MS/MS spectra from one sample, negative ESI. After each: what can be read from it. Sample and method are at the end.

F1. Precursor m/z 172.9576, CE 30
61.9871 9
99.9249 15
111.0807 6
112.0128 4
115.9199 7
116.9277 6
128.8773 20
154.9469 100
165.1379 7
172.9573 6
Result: Reads as inorganic or metal-containing ion. The spectrum may be mixed. tR 512 s.

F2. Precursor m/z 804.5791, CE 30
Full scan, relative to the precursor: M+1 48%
78.9579 7
139.0639 4
179.0629 4
182.0687 4
253.2178 5 C16H29O2-
255.2339 54 C16H31O2-
256.8649 5
281.2498 100 C18H33O2-
282.2540 15
788.0387 5
Result: Likely the lipid PC 34:1 (C42H82NO8P, [M+HCOO]-). tR 511 s.

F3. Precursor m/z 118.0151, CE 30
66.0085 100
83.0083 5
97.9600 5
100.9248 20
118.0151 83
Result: Ion formula probably C3H4NO4-. A better scan would help confirm this. The spectrum may be mixed. tR 513 s.

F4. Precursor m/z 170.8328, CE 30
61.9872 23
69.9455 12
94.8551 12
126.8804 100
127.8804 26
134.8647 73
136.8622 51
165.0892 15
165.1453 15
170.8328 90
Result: Reads as inorganic or metal-containing ion. The spectrum may be mixed. tR 511 s.

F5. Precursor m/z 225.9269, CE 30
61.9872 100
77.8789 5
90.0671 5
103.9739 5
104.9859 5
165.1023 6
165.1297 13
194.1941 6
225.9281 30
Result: Reads as inorganic or metal-containing ion. A better scan would help confirm this. tR 513 s.

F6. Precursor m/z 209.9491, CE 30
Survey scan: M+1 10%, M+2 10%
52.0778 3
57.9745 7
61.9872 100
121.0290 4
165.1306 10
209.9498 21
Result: Reads as inorganic or metal-containing ion. A better scan would help confirm this. tR 513 s.

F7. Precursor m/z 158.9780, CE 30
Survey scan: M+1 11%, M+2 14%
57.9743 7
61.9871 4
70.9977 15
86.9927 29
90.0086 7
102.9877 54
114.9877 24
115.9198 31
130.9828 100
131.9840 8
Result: Precursor loses CO to 130.9828, CO2 to 114.9877. tR 512 s.

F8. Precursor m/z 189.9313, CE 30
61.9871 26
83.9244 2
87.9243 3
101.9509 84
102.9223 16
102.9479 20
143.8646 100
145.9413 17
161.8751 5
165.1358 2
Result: Reads as inorganic or metal-containing ion. The spectrum may be mixed. tR 511 s.

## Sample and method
Organism or sample type: Homo sapiens
Instrument: Thermo Q Exactive Orbitrap
Material: cultured cells
Strain: T24 bladder cancer cell line
Method: negative mode, reversed phase
Time: 24 h
This injection: treatment: Hypoxia plus glucose restriction; sample source: T24 cells
Dataset: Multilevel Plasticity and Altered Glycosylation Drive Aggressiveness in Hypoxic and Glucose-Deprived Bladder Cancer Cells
